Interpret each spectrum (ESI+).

Scan(Title=1, ParentMz=183.0658, data=[(165.055,100,"C9H9O3+ loss of H2O"),(137.061,39),(159.970,36),(123.044,27,"C7H7O2+ loss of C2H4O2"),(141.960,13),(90.947,8),(124.046,7),(177.013,7),(89.938,6),(113.963,6),(83.086,6,"C6H11+ loss of C3O4"),(105.933,5),(95.087,4),(121.101,4),(123.963,4),(108.956,4),(179.989,4),(138.063,3)])
ID: Ion C9H11O4+, likely [M+H]+ of C9H10O4; structure open. This scan alone may not settle the call. RT 64 s.
Ranked candidates for C9H10O4 [M+H]+: 3,5-Dihydroxyphenylpropionoic acid, O=C(O)CCc1cc(O)cc(O)c1 (0.30); Dihydrocaffeic acid, O=C(O)CCc1ccc(O)c(O)c1 (0.05); not listed (0.65)

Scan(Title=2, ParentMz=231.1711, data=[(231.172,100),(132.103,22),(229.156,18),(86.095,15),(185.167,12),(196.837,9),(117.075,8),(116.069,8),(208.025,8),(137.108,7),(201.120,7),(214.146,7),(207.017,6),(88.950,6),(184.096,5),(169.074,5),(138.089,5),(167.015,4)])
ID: Tentative composition C11H23N2O3+. RT 66 s.

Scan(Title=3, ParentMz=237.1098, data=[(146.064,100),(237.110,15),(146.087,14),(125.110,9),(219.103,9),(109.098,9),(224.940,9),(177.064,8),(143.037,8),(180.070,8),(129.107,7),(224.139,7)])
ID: Candidate ion formulas, none certain: C9H21N2OS2+ 0.11. RT 73 s.

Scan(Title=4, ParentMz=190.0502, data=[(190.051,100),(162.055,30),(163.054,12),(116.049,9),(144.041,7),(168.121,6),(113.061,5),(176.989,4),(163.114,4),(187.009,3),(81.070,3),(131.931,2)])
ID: Mass differences fit CO to 162.055, C2H2O3 to 116.049. Fragments with one fitting formula: 116.049 C8H6N+. RT 75 s.

Scan(Title=5, ParentMz=190.0499, data=[(190.050,100,"precursor"),(162.054,22,"C9H8NO2+ loss of CO"),(116.049,13,"C8H6N+ loss of C2H2O3"),(76.032,10,"C6H4+•"),(144.052,8),(135.003,7),(144.021,7),(157.085,7),(89.039,6,"C7H5+ loss of C3H3NO3"),(143.995,5),(172.061,4),(84.960,4)])
ID: [M+H]+ of C10H7NO3; best candidate, uncertain: Kynurenic acid, O=C(O)c1cc(=O)c2ccccc2[nH]1. RT 76 s.
Ranked candidates for C10H7NO3 [M+H]+: Kynurenic acid, O=C(O)c1cc(=O)c2ccccc2[nH]1 (0.55); 8-hydroxy-2-quinolinecarboxylic acid, O=C(O)c1ccc2cccc(O)c2n1 (0.06); not listed (0.39)

Scan(Title=6, ParentMz=295.1670, data=[(136.076,100,"C8H10NO+ loss of C7H13NO3"),(137.078,7),(166.087,7,"C9H12NO2+ loss of C6H11NO2"),(264.978,6),(91.054,6,"C7H7+"),(249.162,5),(116.986,5),(293.044,5),(238.049,5),(275.096,5),(293.161,5),(195.058,5),(228.100,4),(267.093,4),(284.105,4),(268.022,4),(161.080,4),(254.187,4)])
ID: Tentatively H-Tyr-Leu-OH, CC(C)CC(NC(=O)C(N)Cc1ccc(O)cc1)C(=O)O or a related isomer (C15H22N2O4, [M+H]+). Likely class: Carboxylic acids and derivatives. RT 81 s.
Ranked candidates for C15H22N2O4 [M+H]+: H-Tyr-Ile-OH, CCC(C)C(NC(=O)C(N)Cc1ccc(O)cc1)C(=O)O (0.04); H-Tyr-Leu-OH, CC(C)CC(NC(=O)C(N)Cc1ccc(O)cc1)C(=O)O (0.04); CCCCC(NC(=O)C(N)Cc1ccc(O)cc1)C(=O)O (0.03); not listed (0.89)

Scan(Title=7, ParentMz=295.1661, data=[(136.076,100,"C8H10NO+ loss of C7H13NO3"),(295.165,21,"precursor"),(91.055,15,"C7H7+"),(137.081,12),(249.168,8),(119.051,8),(166.089,5),(166.055,5),(250.137,5),(254.090,5),(278.127,4),(130.087,4),(120.094,4),(138.080,4),(174.998,4),(177.109,3),(155.132,3),(186.093,3)])
ID: Tentatively H-Tyr-Leu-OH, CC(C)CC(NC(=O)C(N)Cc1ccc(O)cc1)C(=O)O or a related isomer (C15H22N2O4, [M+H]+). Likely class: Carboxylic acids and derivatives. This scan alone may not settle the call. RT 81 s.
Ranked candidates for C15H22N2O4 [M+H]+: H-Tyr-Leu-OH, CC(C)CC(NC(=O)C(N)Cc1ccc(O)cc1)C(=O)O (0.13); H-Tyr-Ile-OH, CCC(C)C(NC(=O)C(N)Cc1ccc(O)cc1)C(=O)O (0.04); not listed (0.83)

Scan(Title=8, ParentMz=295.1665, data=[(136.076,100,"C8H10NO+ loss of C7H13NO3"),(295.167,63,"precursor"),(91.052,16),(137.073,10),(166.089,9),(250.140,9),(278.149,8),(235.129,8),(293.138,7),(132.105,6),(279.141,6),(249.165,6),(130.087,5,"C6H12NO2+ loss of C9H11NO2"),(248.126,5,"C14H18NO3+ loss of CH5NO"),(255.018,5),(217.159,5),(259.073,5),(280.836,5)])
ID: Tentatively H-Tyr-Leu-OH, CC(C)CC(NC(=O)C(N)Cc1ccc(O)cc1)C(=O)O or a related isomer (C15H22N2O4, [M+H]+). Likely class: Carboxylic acids and derivatives. RT 82 s.
Ranked candidates for C15H22N2O4 [M+H]+: H-Tyr-Leu-OH, CC(C)CC(NC(=O)C(N)Cc1ccc(O)cc1)C(=O)O (0.16); H-Tyr-Ile-OH, CCC(C)C(NC(=O)C(N)Cc1ccc(O)cc1)C(=O)O (0.05); not listed (0.79)

Scan(Title=9, ParentMz=265.1559, data=[(120.081,100,"C8H10N+ loss of C6H11NO3"),(265.155,27,"precursor"),(121.085,21),(103.052,17),(252.105,8),(155.050,7,"C11H7O+ loss of C3H14N2O2"),(247.149,5),(246.983,5),(219.145,5),(95.086,5,"C7H11+ loss of C7H10N2O3"),(173.089,5),(220.156,5),(201.994,4),(239.052,4),(116.069,4),(120.052,4),(250.105,4),(201.005,4)])
ID: Ion C14H21N2O3+, likely [M+H]+ of C14H20N2O3; structure open. This scan alone may not settle the call. RT 89 s.

Scan(Title=10, ParentMz=265.1557, data=[(120.080,100,"C8H10N+ loss of C6H11NO3"),(265.156,75,"precursor"),(103.052,32),(118.089,23),(122.069,13),(167.070,12,"C9H11O3+ loss of C5H10N2"),(220.170,12),(184.103,12),(223.958,11),(249.110,11),(216.059,11),(177.019,10),(263.018,9),(219.104,8),(124.031,8),(207.109,8),(219.154,8),(121.090,8)])
ID: Ion C14H21N2O3+, likely [M+H]+ of C14H20N2O3; structure open. Likely class: Carboxylic acids and derivatives. RT 90 s.

Scan(Title=11, ParentMz=245.1871, data=[(86.096,100,"C5H12N+ loss of C7H13NO3"),(245.187,56,"precursor"),(132.102,11,"C6H14NO2+ loss of C6H11NO"),(198.136,6),(203.982,6),(199.191,5),(202.145,5,"C10H20NO3+ loss of C2H5N"),(98.972,4),(181.081,4),(200.001,4),(218.022,4),(130.087,4),(133.097,4),(87.101,4)])
ID: Ion C12H25N2O3+, likely [M+H]+ of C12H24N2O3; structure open. Likely class: Carboxylic acids and derivatives. RT 96 s.
Ranked candidates for C12H24N2O3 [M+H]+: Leucylleucine, CC(C)CC(N)C(=O)NC(CC(C)C)C(=O)O (0.30); H-Leu-Ile-OH, CCC(C)C(NC(=O)C(N)CC(C)C)C(=O)O (0.04); H-Ile-Leu-OH, CCC(C)C(N)C(=O)NC(CC(C)C)C(=O)O (0.03); not listed (0.63)

Scan(Title=12, ParentMz=231.1137, data=[(158.096,100,"C11H12N+ loss of C2H3NO2"),(231.112,97,"precursor"),(214.087,52,"C13H12NO2+ loss of NH3"),(188.073,35),(168.080,23,"C12H10N+ loss of CH5NO2"),(190.082,12),(157.089,11,"C11H11N+•"),(146.061,11),(156.083,11),(158.065,11),(143.074,10),(166.070,10),(128.048,10,"C9H6N+ loss of C4H9NO2"),(167.067,8),(211.144,8),(130.067,8),(144.081,8,"C10H10N+ loss of C3H5NO2"),(157.049,7)])
ID: [M+H]+ of C13H14N2O2; best candidate, uncertain: Tetrahydroharman-3-carboxylic acid, CC1NC(C(=O)O)Cc2c1[nH]c1ccccc21. Likely class: Harmala alkaloids. This scan alone may not settle the call. RT 103 s.
Ranked candidates for C13H14N2O2 [M+H]+: Tetrahydroharman-3-carboxylic acid, CC1NC(C(=O)O)Cc2c1[nH]c1ccccc21 (0.70); not listed (0.30)

Scan(Title=13, ParentMz=231.1129, data=[(231.114,100,"precursor"),(158.097,98,"C11H12N+ loss of C2H3NO2"),(214.084,76),(188.071,53,"C11H10NO2+ loss of C2H5N"),(215.092,14),(156.083,14),(157.088,12,"C11H11N+•"),(168.082,12),(153.063,9),(219.148,9),(143.072,9),(98.986,8),(207.060,8),(169.084,7),(208.082,7),(186.868,7),(189.074,6),(166.065,6,"C12H8N+ loss of CH7NO2")])
ID: [M+H]+ of C13H14N2O2, probably Tetrahydroharman-3-carboxylic acid, CC1NC(C(=O)O)Cc2c1[nH]c1ccccc21. Likely class: Harmala alkaloids. This scan alone may not settle the call. RT 103 s.
Ranked candidates for C13H14N2O2 [M+H]+: Tetrahydroharman-3-carboxylic acid, CC1NC(C(=O)O)Cc2c1[nH]c1ccccc21 (0.77); not listed (0.23)

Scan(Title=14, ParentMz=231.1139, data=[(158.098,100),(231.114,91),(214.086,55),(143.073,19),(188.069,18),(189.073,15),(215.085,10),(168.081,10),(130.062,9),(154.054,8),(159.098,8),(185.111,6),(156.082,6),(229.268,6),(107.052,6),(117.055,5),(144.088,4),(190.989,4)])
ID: Composition C13H15N2O2+; not identified further. This scan alone may not settle the call. RT 104 s.

Scan(Title=15, ParentMz=231.1133, data=[(158.097,100,"C11H12N+ loss of C2H3NO2"),(231.112,87,"precursor"),(214.086,70,"C13H12NO2+ loss of NH3"),(215.092,26),(188.070,25,"C11H10NO2+ loss of C2H5N"),(168.086,20),(156.083,15),(157.093,13),(143.085,11,"C11H11+ loss of C2H4N2O2"),(214.038,11),(181.103,11),(144.084,10),(159.102,10),(187.124,9,"C12H15N2+ loss of CO2"),(128.044,8),(167.077,8),(200.083,8),(184.169,8)])
ID: Ion C13H15N2O2+, likely [M+H]+ of C13H14N2O2; structure open. RT 105 s.
Ranked candidates for C13H14N2O2 [M+H]+: Tetrahydroharman-3-carboxylic acid, CC1NC(C(=O)O)Cc2c1[nH]c1ccccc21 (0.31); not listed (0.69)

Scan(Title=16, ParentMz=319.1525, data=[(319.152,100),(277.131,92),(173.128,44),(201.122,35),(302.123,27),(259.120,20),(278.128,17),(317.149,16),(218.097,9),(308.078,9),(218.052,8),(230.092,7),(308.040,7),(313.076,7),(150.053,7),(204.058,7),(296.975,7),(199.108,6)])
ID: Unassigned. RT 114 s.

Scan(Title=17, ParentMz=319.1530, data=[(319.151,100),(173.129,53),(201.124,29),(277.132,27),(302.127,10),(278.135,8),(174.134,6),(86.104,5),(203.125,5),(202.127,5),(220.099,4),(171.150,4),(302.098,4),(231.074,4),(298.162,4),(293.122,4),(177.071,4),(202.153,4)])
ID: Mass differences fit NH3 to 302.127. Fragments with one fitting formula: 171.150 C9H19N2O+. Candidate ion formulas, none certain: C17H20N4NaO+ 0.11. RT 115 s.

Scan(Title=18, ParentMz=288.1929, data=[(129.102,100,"C6H13N2O+ loss of C7H13NO3"),(157.101,31,"C12H13+ loss of CH13N3O4"),(132.103,17),(130.107,14),(229.082,13),(86.098,9),(172.089,9),(161.052,8),(185.148,7),(195.069,7),(264.915,7),(211.021,7),(182.052,6),(241.134,6),(167.173,6),(216.122,6,"C10H18NO4+ loss of C3H8N2"),(244.066,6),(158.103,5)])
ID: Ion C13H26N3O4+, likely [M+H]+ of C13H25N3O4; structure open. This scan alone may not settle the call. RT 119 s.
Ranked candidates for C13H25N3O4 [M+H]+: Gly-Val-Leu, CC(C)CC(NC(=O)C(NC(=O)CN)C(C)C)C(=O)O (0.11); Gly-Val-Ile, CCC(C)C(NC(=O)C(NC(=O)CN)C(C)C)C(=O)O (0.04); Val-Gly-Ile, CCC(C)C(NC(=O)CNC(=O)C(N)C(C)C)C(=O)O (0.03); not listed (0.82)

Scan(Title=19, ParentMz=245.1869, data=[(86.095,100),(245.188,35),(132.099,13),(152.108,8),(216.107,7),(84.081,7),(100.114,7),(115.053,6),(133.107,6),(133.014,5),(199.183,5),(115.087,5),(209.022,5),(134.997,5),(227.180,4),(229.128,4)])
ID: Composition C12H25N2O3+; not identified further. This scan alone may not settle the call. Some main peaks are unassigned, so the spectrum may be mixed. RT 125 s.

Scan(Title=20, ParentMz=245.1862, data=[(86.097,100,"C5H12N+ loss of C7H13NO3"),(200.052,10),(132.103,9),(242.184,9),(120.084,8),(204.019,8),(199.175,5),(200.177,4)])
ID: Ion C12H25N2O3+, likely [M+H]+ of C12H24N2O3; structure open. Likely class: Carboxylic acids and derivatives. This scan alone may not settle the call. RT 127 s.
Ranked candidates for C12H24N2O3 [M+H]+: Leucylleucine, CC(C)CC(N)C(=O)NC(CC(C)C)C(=O)O (0.12); H-Leu-Ile-OH, CCC(C)C(NC(=O)C(N)CC(C)C)C(=O)O (0.11); not listed (0.77)

Scan(Title=21, ParentMz=288.1938, data=[(129.103,100,"C6H13N2O+ loss of C7H13NO3"),(86.096,38,"C5H12N+"),(143.119,32),(171.113,20,"C8H15N2O2+ loss of C5H11NO2"),(132.102,17,"C6H14NO2+ loss of C7H12N2O2"),(157.095,17),(130.109,13),(205.110,10,"C12H15NO2+•"),(185.178,10),(221.008,10),(143.096,9),(285.019,8),(84.083,7),(175.107,7,"C7H15N2O3+ loss of C6H11NO"),(201.121,7),(249.154,7),(129.051,7),(133.116,7)])
ID: Ion C13H26N3O4+, likely [M+H]+ of C13H25N3O4; structure open. This scan alone may not settle the call. RT 131 s.
Ranked candidates for C13H25N3O4 [M+H]+: Gly-Val-Ile, CCC(C)C(NC(=O)C(NC(=O)CN)C(C)C)C(=O)O (0.05); Gly-Val-Leu, CC(C)CC(NC(=O)C(NC(=O)CN)C(C)C)C(=O)O (0.05); not listed (0.90)

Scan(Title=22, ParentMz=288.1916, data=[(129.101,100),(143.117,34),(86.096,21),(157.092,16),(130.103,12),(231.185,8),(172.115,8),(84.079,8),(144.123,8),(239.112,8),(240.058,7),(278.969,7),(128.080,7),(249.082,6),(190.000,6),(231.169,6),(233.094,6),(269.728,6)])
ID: Tentative composition C13H26N3O4+. This scan alone may not settle the call. RT 132 s.

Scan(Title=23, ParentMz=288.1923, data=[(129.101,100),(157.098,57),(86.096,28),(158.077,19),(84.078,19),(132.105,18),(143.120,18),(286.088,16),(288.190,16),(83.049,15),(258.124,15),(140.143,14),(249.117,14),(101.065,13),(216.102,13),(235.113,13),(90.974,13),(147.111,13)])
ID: Tentative composition C13H26N3O4+. RT 133 s.

Scan(Title=24, ParentMz=360.2142, data=[(215.139,100,"C10H19N2O3+ loss of C6H11NO3"),(86.097,59,"C5H12N+"),(243.135,54,"C11H19N2O4+ loss of C5H11NO2"),(197.133,31,"C15H17+ loss of CH13N3O6"),(231.165,23),(141.064,20),(186.119,17),(246.044,15),(358.130,14),(222.133,13,"C9H20NO5+ loss of C7H10N2O"),(225.119,13),(360.213,12,"precursor"),(306.082,11),(124.078,11),(213.131,11),(326.170,11,"C15H24N3O5+ loss of CH6O"),(175.117,10),(260.094,10)])
ID: Tentative composition C16H30N3O6+. RT 133 s.
Ranked candidates for C16H29N3O6 [M+H]+: Glu-Ile-Val, CCC(C)C(NC(=O)C(N)CCC(=O)O)C(=O)NC(C(=O)O)C(C)C (0.15); CCCC(NC(=O)C(CC(C)C)NC(=O)CCC(N)C(=O)O)C(=O)O (0.07); Leu-Glu-Val, CC(C)CC(N)C(=O)NC(CCC(=O)O)C(=O)NC(C(=O)O)C(C)C (0.04); Glu-Leu-Val, CC(C)CC(NC(=O)C(N)CCC(=O)O)C(=O)NC(C(=O)O)C(C)C (0.03); not listed (0.71)

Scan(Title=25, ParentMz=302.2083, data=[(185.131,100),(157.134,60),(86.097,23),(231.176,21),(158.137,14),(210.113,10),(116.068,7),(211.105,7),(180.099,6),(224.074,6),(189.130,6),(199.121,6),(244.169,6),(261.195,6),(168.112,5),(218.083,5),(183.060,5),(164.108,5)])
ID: Ion C14H28N3O4+, likely [M+H]+ of C14H27N3O4; structure open. Some main peaks are unassigned, so the spectrum may be mixed. RT 135 s.
